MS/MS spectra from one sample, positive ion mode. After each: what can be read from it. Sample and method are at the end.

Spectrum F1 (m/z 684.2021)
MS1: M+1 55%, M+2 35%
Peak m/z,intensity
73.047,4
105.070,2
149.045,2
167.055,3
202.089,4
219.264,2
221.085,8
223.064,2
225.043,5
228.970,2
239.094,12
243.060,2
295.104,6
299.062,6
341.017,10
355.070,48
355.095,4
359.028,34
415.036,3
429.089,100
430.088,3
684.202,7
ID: Likely siloxane background ion. Retention time: 26.5 min. Collision energy 23.

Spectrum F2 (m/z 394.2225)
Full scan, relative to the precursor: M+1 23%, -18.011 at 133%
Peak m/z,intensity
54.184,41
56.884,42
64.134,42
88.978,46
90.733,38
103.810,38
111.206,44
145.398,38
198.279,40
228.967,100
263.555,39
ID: Tentative composition C21H32NO6+. Another ion of the same compound would help confirm this. Some main peaks are unassigned, so the spectrum may be mixed. Retention time: 26.4 min. Collision energy 23.

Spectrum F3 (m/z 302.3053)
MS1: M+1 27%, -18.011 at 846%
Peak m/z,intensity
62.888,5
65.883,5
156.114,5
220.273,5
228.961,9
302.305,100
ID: Tentative composition C18H40NO2+. Retention time: 26.4 min. Collision energy 23.

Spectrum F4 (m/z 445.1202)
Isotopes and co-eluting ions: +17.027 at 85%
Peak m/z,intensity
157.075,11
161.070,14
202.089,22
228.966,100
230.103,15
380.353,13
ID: Likely siloxane background ion. A better scan would help confirm this. Retention time: 26.3 min. Collision energy 23.

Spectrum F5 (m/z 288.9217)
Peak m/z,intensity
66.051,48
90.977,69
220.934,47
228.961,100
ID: Likely inorganic or metal-containing ion. Retention time: 26.5 min. Collision energy 23.

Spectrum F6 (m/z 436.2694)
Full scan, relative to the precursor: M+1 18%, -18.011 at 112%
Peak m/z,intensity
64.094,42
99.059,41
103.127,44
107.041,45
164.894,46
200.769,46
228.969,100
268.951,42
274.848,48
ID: Tentative composition C24H38NO6+. A better scan would help confirm this. Some main peaks are unassigned, so the spectrum may be mixed. Retention time: 26.6 min. Collision energy 23.

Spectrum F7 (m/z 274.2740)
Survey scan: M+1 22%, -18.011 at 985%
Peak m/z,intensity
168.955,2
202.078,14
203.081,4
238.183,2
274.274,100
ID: Tentative composition C16H36NO2+. Retention time: 26.4 min. Collision energy 23.

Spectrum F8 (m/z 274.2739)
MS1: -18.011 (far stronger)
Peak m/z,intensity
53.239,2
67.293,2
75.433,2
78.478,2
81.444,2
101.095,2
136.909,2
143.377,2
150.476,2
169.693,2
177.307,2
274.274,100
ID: Tentative composition C16H36NO2+. A better scan would help confirm this. Retention time: 26.6 min. Collision energy 23.

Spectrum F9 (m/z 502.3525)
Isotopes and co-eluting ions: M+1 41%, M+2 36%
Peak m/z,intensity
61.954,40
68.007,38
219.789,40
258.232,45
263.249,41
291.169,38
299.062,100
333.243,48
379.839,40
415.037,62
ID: Likely siloxane background ion. A better scan would help confirm this. Retention time: 26.5 min. Collision energy 23.

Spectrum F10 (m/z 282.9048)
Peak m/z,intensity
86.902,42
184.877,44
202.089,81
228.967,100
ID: Likely inorganic or metal-containing ion. Retention time: 26.2 min. Collision energy 23.

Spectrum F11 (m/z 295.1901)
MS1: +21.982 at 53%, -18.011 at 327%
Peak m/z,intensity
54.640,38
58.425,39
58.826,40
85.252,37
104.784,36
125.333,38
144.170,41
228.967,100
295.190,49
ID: Tentative composition C17H27O4+. Another ion of the same compound would help confirm this. Some main peaks are unassigned, so the spectrum may be mixed. Retention time: 26.3 min. Collision energy 23.

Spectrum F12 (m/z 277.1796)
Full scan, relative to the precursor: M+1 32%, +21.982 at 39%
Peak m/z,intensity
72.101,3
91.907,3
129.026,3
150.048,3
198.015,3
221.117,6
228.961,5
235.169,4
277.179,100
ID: Tentative composition C17H25O3+. Retention time: 26.6 min. Collision energy 23.

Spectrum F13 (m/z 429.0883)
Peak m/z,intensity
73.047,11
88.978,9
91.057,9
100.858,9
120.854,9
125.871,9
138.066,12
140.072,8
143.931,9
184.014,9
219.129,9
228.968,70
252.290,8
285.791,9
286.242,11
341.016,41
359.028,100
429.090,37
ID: Likely siloxane background ion. Retention time: 26.3 min. Collision energy 23.

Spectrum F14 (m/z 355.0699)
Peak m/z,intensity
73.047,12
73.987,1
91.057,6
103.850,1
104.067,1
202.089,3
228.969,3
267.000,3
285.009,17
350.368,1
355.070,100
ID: Likely siloxane background ion. Retention time: 26.3 min. Collision energy 23.

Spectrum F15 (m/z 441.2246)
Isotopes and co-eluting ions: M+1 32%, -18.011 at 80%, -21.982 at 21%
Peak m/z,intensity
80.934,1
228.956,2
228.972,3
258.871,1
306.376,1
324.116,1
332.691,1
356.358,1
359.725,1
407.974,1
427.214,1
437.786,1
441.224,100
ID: Tentative composition C24H34NaO6+. Another ion of the same compound would help confirm this. Retention time: 26.5 min. Collision energy 23.

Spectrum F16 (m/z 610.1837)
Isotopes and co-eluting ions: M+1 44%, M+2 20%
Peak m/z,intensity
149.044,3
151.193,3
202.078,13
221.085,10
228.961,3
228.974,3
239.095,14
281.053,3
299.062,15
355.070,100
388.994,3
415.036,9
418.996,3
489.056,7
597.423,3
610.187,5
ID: Likely siloxane background ion. Retention time: 26.4 min. Collision energy 23.

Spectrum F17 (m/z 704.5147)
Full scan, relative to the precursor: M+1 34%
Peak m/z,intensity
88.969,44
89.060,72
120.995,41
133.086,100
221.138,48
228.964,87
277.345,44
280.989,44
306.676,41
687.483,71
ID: C34H74NO13+; most likely C34H70O13 as [M+NH4]+. No structure assigned. Some main peaks are unassigned, so the spectrum may be mixed. Retention time: 26.5 min. Collision energy 23.

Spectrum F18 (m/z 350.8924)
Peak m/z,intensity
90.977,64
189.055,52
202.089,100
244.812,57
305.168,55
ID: Likely inorganic or metal-containing ion. A better scan would help confirm this. Retention time: 26.3 min. Collision energy 23.

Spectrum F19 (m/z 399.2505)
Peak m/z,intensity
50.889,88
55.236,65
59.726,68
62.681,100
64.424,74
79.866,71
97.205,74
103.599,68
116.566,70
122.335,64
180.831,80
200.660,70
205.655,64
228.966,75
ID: Composition C18H40O7P+; not identified further. A better scan would help confirm this. The spectrum may be mixed. Retention time: 26.3 min. Collision energy 23.

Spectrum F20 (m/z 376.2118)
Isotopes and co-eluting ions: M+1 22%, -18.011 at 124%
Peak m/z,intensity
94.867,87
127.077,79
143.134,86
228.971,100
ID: Tentative composition C21H30NO5+. Some main peaks are unassigned, so the spectrum may be mixed. Retention time: 26.2 min. Collision energy 23.

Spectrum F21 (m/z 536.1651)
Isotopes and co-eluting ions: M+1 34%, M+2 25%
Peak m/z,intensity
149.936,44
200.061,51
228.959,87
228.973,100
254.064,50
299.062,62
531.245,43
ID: Likely siloxane background ion. A better scan would help confirm this. Retention time: 26.4 min. Collision energy 23.

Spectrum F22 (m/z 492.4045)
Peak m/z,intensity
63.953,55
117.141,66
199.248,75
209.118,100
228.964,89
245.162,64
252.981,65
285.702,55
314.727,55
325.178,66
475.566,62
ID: Tentative composition C30H54NO4+. Some main peaks are unassigned, so the spectrum may be mixed. Retention time: 26.4 min. Collision energy 23.

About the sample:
Source: Homo sapiens
Instrument: Thermo Orbitrap Exploris 240
Study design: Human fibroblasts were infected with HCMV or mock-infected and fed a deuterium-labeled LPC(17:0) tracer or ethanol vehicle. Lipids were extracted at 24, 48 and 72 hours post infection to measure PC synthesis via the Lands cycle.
Time: 48 hours post infection
Strain: HFF-hTERT fibroblasts
Treatment: HCMV infection (TB40/E-GFP)
Material: cultured fibroblast cells
This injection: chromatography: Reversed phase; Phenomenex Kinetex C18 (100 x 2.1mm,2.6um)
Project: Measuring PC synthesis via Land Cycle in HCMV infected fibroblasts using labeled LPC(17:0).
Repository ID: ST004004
